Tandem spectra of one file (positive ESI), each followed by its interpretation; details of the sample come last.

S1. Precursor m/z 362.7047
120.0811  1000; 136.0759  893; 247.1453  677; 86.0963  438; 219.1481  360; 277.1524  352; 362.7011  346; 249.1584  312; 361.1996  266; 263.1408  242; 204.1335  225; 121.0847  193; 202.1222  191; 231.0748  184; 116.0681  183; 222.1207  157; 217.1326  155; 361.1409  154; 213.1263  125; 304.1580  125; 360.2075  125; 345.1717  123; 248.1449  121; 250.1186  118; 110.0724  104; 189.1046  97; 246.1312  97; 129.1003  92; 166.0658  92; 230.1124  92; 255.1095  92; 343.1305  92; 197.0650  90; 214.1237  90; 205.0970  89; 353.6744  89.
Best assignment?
Low-mass fragments fit 136.0759 C8H10NO+, 120.0811 C8H10N+, 86.0963 C5H12N+. Often a marker: 136.0759 (tyrosine immonium), 120.0811 (phenylalanine immonium), 86.0963 (leucine or isoleucine immonium); isomers are possible. Formula: undetermined. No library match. Observed at 2.9 min.

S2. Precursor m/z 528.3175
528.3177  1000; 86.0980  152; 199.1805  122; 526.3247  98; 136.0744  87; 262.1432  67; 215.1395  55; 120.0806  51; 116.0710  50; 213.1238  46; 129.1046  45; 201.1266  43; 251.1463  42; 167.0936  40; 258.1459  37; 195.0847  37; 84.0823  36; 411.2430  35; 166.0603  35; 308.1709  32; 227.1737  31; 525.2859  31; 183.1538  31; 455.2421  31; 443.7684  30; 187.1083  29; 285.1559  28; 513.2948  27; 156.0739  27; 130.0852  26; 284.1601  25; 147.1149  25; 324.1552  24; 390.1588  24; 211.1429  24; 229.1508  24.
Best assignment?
Low-mass fragments fit 120.0806 C8H10N+, 116.0710 C5H10NO2+. Often a marker: 120.0806 (phenylalanine immonium); isomers are possible. Formula: undetermined. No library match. Observed at 3.0 min.

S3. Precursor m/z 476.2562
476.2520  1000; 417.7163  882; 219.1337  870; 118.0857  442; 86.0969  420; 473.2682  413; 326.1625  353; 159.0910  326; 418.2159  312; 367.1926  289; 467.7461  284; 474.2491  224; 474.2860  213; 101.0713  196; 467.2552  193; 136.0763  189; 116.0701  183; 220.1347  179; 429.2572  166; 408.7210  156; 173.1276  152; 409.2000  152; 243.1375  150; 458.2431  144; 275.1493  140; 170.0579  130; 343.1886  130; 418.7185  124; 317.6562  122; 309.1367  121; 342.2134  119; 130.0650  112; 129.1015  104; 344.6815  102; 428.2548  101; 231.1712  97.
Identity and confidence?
Low-mass fragments fit 159.0910 C10H11N2+, 136.0763 C8H10NO+, 130.0650 C9H8N+, 118.0857 C5H12NO2+, 116.0701 C5H10NO2+, 101.0713 C4H9N2O+, 86.0969 C5H12N+. Often a marker: 159.0910 (tryptophan immonium), 136.0763 (tyrosine immonium), 86.0969 (leucine or isoleucine immonium); isomers are possible. Formula: undetermined. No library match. Observed at 3.0 min.

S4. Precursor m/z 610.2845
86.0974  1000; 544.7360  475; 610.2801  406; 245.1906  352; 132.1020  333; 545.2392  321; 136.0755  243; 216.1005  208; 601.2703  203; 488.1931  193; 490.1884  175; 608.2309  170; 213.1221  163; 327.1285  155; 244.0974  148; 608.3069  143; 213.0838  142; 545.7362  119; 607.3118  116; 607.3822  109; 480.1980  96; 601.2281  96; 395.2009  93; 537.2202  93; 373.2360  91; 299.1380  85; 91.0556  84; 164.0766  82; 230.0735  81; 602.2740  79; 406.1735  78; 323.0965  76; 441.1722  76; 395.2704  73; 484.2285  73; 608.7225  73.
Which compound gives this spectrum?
Low-mass fragments fit 136.0755 C8H10NO+, 132.1020 C6H14NO2+. Often a marker: 136.0755 (tyrosine immonium); isomers are possible. Formula: undetermined. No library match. Observed at 3.2 min.

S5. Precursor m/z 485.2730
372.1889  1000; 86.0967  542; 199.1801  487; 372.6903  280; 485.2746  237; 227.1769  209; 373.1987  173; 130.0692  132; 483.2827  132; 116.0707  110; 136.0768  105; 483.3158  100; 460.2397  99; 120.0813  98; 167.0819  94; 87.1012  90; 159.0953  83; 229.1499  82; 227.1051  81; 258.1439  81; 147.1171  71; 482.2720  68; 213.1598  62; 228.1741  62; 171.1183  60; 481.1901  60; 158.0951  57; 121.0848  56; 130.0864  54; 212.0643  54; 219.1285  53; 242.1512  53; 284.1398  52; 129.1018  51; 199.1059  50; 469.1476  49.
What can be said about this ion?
Low-mass fragments fit 147.1171 C11H15+, 130.0864 C6H12NO2+, 120.0813 C8H10N+, 116.0707 C5H10NO2+, 86.0967 C5H12N+. Often a marker: 86.0967 (leucine or isoleucine immonium); isomers are possible. Formula: undetermined. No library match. Observed at 3.2 min.

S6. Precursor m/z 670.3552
670.3560  1000 [C33H48N7O8+ precursor]; 187.1058  169; 484.2570  126; 256.1459  125 [C17H20O2+•]; 159.0917  114 [C10H11N2+]; 211.1437  108 [C11H19N2O2+]; 371.1719  85 [C19H23N4O4+]; 183.1481  80; 456.2606  64; 274.1394  57 [C11H20N3O5+]; 120.0822  55; 397.2211  55; 476.7071  45; 668.3107  42; 378.1892  41; 116.0721  37; 652.3485  37; 666.8406  36; 284.1361  35 [C11H18N5O4+]; 286.1135  34 [C10H16N5O5+]; 343.1759  33; 667.3860  32; 485.2503  32 [C24H33N6O5+]; 332.1671  31 [C11H22N7O5+]; 426.6711  31; 242.1152  30 [C11H12N7+]; 372.1760  30; 184.1499  30; 275.1027  30; 466.2444  30; 373.1457  29 [C13H21N6O7+]; 404.2032  29; 353.1523  28; 201.1209  28; 178.0893  27; 525.5861  26.
Best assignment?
Best ion formula, uncertain: C33H48N7O8+. Estimated probability 0.64. Observed at 3.2 min.
Possible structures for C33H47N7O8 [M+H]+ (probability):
  CC(C)CC(NC(=O)C(CO)NC(=O)C(Cc1c[nH]c2ccccc12)NC(=O)C1CCCN1)C(=O)N1CCCC1C(=O)NC(C)C(=O)O (in silico): 0.11
  not listed: 0.89

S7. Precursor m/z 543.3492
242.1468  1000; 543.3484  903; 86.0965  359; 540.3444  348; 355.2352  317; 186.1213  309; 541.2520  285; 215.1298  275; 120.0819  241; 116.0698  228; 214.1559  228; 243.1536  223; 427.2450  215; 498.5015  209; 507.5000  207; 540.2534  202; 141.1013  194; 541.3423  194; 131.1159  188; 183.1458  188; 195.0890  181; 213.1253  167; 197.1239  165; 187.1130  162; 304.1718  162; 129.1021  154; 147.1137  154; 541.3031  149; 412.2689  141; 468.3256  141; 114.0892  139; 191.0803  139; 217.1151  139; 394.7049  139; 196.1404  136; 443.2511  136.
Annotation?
Low-mass fragments fit 129.1021 C6H13N2O+, 116.0698 C5H10NO2+, 86.0965 C5H12N+. Often a marker: 86.0965 (leucine or isoleucine immonium); isomers are possible. Formula: undetermined. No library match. Observed at 3.2 min.

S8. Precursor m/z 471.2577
471.2592  1000 [C23H36N4NaO5+ precursor]; 120.0804  406 [C8H10N+]; 197.1298  327; 229.1560  310 [C14H22NaO+]; 355.2359  286 [C20H32N2NaO2+]; 243.1134  254; 116.0700  217 [C5H10NO2+]; 126.0584  211; 214.1558  201; 167.1151  197 [C7H16N2NaO+]; 468.3000  168; 468.7178  168; 469.2788  164; 469.2430  162; 187.1431  154 [C9H19N2O2+]; 230.1165  152; 354.7314  134; 340.1709  130; 469.1730  120; 242.1484  118; 358.1453  114; 209.1048  110 [C12H14N2Na+]; 354.7098  107; 110.0694  101 [C3H9N3Na+]; 130.0871  101 [C6H12NO2+]; 208.0629  101 [C13H8N2O+•]; 180.1078  99; 320.7215  99; 174.0554  95 [C10H8NO2+]; 330.1986  95 [C13H29N3NaO5+]; 86.1007  93; 231.1179  93; 348.2285  93; 166.0846  91; 313.1846  91 [C12H26N4NaO4+]; 456.2364  91.
What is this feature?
Best ion formula, uncertain: C23H36N4NaO5+. Another ion of the same compound would help confirm this. Estimated probability 0.67. Observed at 3.5 min.

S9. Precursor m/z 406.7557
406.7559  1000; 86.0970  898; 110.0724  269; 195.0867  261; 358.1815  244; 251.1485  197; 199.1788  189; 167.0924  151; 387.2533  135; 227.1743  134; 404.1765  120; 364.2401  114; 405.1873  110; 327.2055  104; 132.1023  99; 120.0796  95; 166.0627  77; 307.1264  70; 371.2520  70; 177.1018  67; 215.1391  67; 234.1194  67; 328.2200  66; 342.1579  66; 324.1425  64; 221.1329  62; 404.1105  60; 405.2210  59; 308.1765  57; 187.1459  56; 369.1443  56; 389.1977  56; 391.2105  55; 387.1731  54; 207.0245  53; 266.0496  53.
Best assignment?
Low-mass fragments fit 132.1023 C6H14NO2+, 86.0970 C5H12N+. Often a marker: 86.0970 (leucine or isoleucine immonium); isomers are possible. Formula: undetermined. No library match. Observed at 3.6 min.

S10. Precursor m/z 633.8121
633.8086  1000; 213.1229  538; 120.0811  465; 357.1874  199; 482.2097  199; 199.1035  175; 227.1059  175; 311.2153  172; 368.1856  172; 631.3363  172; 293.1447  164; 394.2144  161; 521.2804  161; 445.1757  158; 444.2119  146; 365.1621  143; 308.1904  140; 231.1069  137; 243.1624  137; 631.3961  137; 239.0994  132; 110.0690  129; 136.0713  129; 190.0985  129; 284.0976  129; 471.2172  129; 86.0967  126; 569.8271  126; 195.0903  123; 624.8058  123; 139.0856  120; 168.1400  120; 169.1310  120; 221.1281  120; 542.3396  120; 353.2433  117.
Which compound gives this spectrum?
Low-mass fragments fit 120.0811 C8H10N+, 86.0967 C5H12N+. Often a marker: 120.0811 (phenylalanine immonium), 86.0967 (leucine or isoleucine immonium); isomers are possible. Formula: undetermined. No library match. Observed at 3.7 min.

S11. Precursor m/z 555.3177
555.3141  1000 [C30H43N4O6+ precursor]; 120.0821  806; 233.1651  799 [C14H21N2O+]; 261.1580  684; 295.1644  675 [C15H23N2O4+]; 374.2432  582 [C21H32N3O3+]; 86.0965  463 [C5H12N+]; 234.1685  191; 262.1610  182; 199.1788  163; 182.0786  162; 136.0759  148 [C8H10NO+]; 375.2486  146; 213.1208  106; 121.0865  88; 296.1677  83; 552.2582  79; 211.1460  72; 249.1578  67; 326.2150  67; 201.1041  64; 130.0858  63 [C6H12NO2+]; 300.1692  62 [C17H22N3O2+]; 198.1341  55; 553.3422  54; 266.1505  53 [C13H20N3O3+]; 159.0918  52 [C10H11N2+]; 180.0984  47 [C5H14N3O4+]; 224.0112  46; 254.1608  46 [C10H24NO6+]; 379.1852  46 [C19H27N2O6+]; 215.1321  45; 229.7891  45; 284.1442  45 [C21H18N+]; 173.1292  44 [C8H17N2O2+]; 445.7337  44.
Annotation?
Likely formula C30H42N4O6 ([M+H]+, ion C30H43N4O6+). Estimated probability 0.96. Observed at 3.8 min.
Possible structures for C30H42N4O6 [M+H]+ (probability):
  CC(C)CC(NC(=O)C(N)Cc1ccccc1)C(=O)NC(CC(C)C)C(=O)NC(Cc1ccc(O)cc1)C(=O)O (in silico): 0.07
  CCC(C)C(NC(=O)C(N)Cc1ccccc1)C(=O)NC(CC(C)C)C(=O)NC(Cc1ccc(O)cc1)C(=O)O (in silico): 0.04
  not listed: 0.89

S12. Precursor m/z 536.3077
536.3093  1000 [C26H42N5O7+ precursor]; 221.1265  837; 377.1855  419 [C23H25N2O3+]; 306.1433  289 [C15H20N3O4+]; 249.1204  240; 288.1933  237; 120.0820  231; 160.1328  207 [C8H18NO2+]; 519.3812  182; 159.0972  176; 222.1338  171; 534.2865  135; 501.3686  127; 101.0704  124 [C4H9N2O+]; 534.3191  118; 130.0842  115; 533.2667  110; 378.1871  108; 307.1484  97; 231.1631  94; 350.1859  88 [C23H26O3+•]; 470.1692  86; 534.2523  86; 136.0749  83 [C8H10NO+]; 181.1065  83 [C7H17O5+]; 129.1023  82 [C6H13N2O+]; 518.3616  82; 199.1431  80 [C10H19N2O2+]; 132.1021  78 [C6H14NO2+]; 147.1143  75; 288.1348  74 [C15H18N3O3+]; 417.2533  74; 529.7374  74; 176.1056  71; 205.0993  71; 533.7504  71.
Best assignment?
Best ion formula, uncertain: C26H42N5O7+. Estimated probability 0.57. Observed at 3.8 min.

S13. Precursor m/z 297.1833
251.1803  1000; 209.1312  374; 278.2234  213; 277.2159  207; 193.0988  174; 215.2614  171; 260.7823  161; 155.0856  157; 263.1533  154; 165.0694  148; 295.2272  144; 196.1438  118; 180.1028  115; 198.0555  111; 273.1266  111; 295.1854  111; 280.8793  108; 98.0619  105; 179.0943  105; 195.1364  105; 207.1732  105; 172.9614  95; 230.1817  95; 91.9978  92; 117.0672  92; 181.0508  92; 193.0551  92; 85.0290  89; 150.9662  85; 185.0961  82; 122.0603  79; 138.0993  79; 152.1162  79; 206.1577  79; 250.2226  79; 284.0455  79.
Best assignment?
Best ion formula, uncertain: C20H25O2+. A better scan would help confirm this. Observed at 4.5 min.

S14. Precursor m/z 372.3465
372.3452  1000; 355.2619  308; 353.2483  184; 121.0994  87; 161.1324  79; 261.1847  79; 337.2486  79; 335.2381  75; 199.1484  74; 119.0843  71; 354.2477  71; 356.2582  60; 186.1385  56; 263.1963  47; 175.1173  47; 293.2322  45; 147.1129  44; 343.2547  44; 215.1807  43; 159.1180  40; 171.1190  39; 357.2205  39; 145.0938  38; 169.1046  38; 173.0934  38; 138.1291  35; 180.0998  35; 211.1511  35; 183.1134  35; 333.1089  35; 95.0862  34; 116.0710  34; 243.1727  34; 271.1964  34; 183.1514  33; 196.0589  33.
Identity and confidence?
Low-mass fragments fit 161.1324 C12H17+, 147.1129 C6H15N2O2+, 116.0710 C5H10NO2+, 95.0862 C7H11+. Formula: undetermined. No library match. Observed at 4.6 min.

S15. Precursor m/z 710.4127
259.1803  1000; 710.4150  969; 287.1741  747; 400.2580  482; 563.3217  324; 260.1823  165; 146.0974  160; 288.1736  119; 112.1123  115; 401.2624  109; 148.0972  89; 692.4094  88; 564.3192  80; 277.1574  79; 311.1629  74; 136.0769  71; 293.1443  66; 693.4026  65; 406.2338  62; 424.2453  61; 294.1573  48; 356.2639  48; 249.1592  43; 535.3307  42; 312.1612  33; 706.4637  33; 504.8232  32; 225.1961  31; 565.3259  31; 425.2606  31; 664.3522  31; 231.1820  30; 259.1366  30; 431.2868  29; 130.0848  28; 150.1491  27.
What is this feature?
Low-mass fragments fit 148.0972 C6H14NO3+, 112.1123 C7H14N+. Formula: undetermined. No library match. Observed at 5.8 min.

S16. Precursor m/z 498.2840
313.2749  1000 [C19H37O3+]; 184.0740  343 [C5H15NO4P+]; 498.2812  281 [C22H45NO9P+ precursor]; 480.2724  212 [C22H43NO8P+ loss of H2O]; 106.0515  203; 496.3356  190; 314.2752  189; 393.2378  186; 326.2708  176; 88.0407  146; 173.0204  137 [C3H10O6P+]; 155.0112  124 [C3H8O5P+]; 454.2925  57 [C21H45NO7P+ loss of CO2]; 260.0548  56; 315.2790  53; 95.0875  51; 239.2382  46; 252.2715  45; 104.1076  42 [C5H14NO+]; 280.2641  42 [C18H34NO+]; 495.2656  42; 396.2549  35; 385.4096  33; 451.2868  27; 481.2825  27; 242.0459  27; 437.2065  26; 124.9985  26; 217.1256  26; 395.2538  26; 216.0715  25; 257.2517  25; 496.3934  25; 113.1359  24; 495.3214  24; 429.3013  24.
What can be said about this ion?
A weak lead: LPS 16:0, C22H44NO9P, [M+H]+. A better scan would help confirm this. Estimated probability 0.65. Observed at 7.5 min.

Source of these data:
Organism or sample type: Mus musculus
MS platform: maXis
Sample: genotype: Iga knockout; health: NASH, obesity, no IgA; antibiotics: none; extract: ethanol-water (9:1); strain: C57Bl/6; material: feces; treatment: high-fat diet; time: 6 months; method: reverse phase C18, ESI positive, maXis Impact HD
Study: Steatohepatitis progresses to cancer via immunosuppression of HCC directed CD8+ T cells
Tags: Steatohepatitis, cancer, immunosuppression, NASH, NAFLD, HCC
